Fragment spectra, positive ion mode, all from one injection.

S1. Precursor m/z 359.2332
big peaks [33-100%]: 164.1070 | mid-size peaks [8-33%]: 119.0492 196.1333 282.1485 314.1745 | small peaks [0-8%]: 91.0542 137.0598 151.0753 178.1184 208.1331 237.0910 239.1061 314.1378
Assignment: Low-mass fragments fit 164.1070 C10H14NO+. Formula: undetermined. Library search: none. RT 170 s.

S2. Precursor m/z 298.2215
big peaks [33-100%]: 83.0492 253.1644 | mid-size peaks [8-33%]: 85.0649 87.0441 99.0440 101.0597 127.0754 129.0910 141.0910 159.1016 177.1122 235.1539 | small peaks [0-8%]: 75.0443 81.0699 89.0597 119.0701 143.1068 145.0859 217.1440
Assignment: Low-mass fragments fit 87.0441 C4H7O2+, 85.0649 C5H9O+, 83.0492 C5H7O+. Formula: undetermined. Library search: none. RT 171 s.

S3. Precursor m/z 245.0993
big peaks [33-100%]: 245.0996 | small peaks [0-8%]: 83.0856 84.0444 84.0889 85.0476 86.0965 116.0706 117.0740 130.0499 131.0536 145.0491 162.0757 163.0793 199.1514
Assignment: Low-mass fragments fit 116.0706 C5H10NO2+, 86.0965 C5H12N+, 84.0444 C4H6NO+, 83.0856 C6H11+. Possible markers: 86.0965 (leucine or isoleucine immonium), 84.0444 (glutamate or glutamine fragment). Formula: undetermined. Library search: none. RT 172 s.

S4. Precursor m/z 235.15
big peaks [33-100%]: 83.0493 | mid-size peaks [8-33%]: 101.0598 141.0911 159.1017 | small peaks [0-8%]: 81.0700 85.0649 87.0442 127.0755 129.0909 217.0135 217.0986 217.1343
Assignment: Formula: undetermined. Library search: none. RT 172 s.

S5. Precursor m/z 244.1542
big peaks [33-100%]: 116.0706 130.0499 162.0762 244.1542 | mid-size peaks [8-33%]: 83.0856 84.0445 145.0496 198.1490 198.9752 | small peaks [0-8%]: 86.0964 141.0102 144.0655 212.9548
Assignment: Low-mass fragments fit 130.0499 C5H8NO3+, 116.0706 C5H10NO2+, 84.0445 C4H6NO+, 83.0856 C6H11+. Possible markers: 84.0445 (glutamate or glutamine fragment). Formula: undetermined. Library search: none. RT 175 s.

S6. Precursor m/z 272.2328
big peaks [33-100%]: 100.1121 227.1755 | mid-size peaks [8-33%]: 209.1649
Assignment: Low-mass fragments fit 100.1121 C6H14N+. Formula: undetermined. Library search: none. RT 175 s.

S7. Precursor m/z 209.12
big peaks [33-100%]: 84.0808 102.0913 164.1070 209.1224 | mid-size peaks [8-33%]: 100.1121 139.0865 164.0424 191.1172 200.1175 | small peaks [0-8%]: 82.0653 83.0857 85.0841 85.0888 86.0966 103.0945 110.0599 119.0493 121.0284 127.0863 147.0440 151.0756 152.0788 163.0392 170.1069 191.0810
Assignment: Formula: undetermined. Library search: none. RT 177 s.

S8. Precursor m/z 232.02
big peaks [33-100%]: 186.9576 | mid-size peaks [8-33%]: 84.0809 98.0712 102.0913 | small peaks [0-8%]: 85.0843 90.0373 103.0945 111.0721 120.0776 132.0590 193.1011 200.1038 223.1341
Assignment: Formula: undetermined. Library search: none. RT 181 s.

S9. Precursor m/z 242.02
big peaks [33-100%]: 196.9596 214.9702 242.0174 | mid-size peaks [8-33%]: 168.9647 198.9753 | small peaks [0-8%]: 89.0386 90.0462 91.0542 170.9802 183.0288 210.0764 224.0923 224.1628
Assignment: Likely inorganic or metal-containing ion. Confidence 0.80. RT 183 s.

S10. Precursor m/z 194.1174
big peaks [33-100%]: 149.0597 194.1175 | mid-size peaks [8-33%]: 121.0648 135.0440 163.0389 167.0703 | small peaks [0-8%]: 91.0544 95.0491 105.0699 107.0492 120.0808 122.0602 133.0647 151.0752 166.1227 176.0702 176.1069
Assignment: Low-mass fragments fit 107.0492 C7H7O+. Formula: undetermined. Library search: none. RT 184 s.

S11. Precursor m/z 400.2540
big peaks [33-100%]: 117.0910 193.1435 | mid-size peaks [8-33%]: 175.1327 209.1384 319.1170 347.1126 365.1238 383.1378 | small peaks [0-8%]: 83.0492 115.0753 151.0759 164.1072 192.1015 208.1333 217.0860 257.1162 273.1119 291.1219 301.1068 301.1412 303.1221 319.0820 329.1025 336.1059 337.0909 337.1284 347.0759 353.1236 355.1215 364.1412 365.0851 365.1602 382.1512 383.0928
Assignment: Low-mass fragments fit 164.1072 C10H14NO+, 117.0910 C6H13O2+. Formula: undetermined. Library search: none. RT 187 s.

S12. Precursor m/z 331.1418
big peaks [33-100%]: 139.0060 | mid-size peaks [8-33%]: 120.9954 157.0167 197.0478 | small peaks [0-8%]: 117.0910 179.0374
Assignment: Low-mass fragments fit 117.0910 C6H13O2+. Formula: undetermined. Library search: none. RT 188 s.

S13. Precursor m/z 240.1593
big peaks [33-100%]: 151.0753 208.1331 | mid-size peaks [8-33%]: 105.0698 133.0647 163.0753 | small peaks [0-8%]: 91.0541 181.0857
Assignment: Low-mass fragments fit 105.0698 C8H9+. Formula: undetermined. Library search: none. RT 191 s.

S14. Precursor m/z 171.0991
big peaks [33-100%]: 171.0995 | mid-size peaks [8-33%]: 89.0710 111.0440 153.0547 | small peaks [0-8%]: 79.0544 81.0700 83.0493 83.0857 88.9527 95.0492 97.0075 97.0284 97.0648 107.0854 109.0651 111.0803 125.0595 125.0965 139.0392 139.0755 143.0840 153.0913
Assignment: Low-mass fragments fit 97.0648 C6H9O+, 95.0492 C6H7O+. Formula: undetermined. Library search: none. RT 191 s.

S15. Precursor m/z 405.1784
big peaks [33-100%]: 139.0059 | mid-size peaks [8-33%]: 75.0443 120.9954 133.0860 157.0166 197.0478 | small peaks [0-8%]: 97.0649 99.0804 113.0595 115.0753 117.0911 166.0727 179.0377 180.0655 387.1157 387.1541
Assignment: Low-mass fragments fit 133.0860 C6H13O3+, 117.0911 C6H13O2+, 75.0443 C3H7O2+. Formula: undetermined. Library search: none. RT 194 s.

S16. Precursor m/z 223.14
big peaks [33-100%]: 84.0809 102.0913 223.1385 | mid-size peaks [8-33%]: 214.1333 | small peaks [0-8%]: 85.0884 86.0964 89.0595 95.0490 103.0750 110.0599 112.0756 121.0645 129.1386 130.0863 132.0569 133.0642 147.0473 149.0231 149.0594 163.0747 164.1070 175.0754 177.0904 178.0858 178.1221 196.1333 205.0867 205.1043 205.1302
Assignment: Low-mass fragments fit 130.0863 C6H12NO2+, 102.0913 C5H12NO+, 86.0964 C5H12N+, 84.0809 C5H10N+. Possible markers: 84.0809 (lysine or pipecolate immonium). Formula: undetermined. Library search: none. RT 196 s.

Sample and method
Source given for the study: environmental samples
Acquired on: Q Exactive
Preparation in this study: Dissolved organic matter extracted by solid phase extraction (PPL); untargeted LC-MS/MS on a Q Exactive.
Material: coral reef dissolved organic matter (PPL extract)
Extract: solid phase extraction PPL
Setting: coral reef incubation experiment
Study: Coral reef DOM - REACTOME Hawaii 2017
Tags: Coral, Incubation, Marine DOM
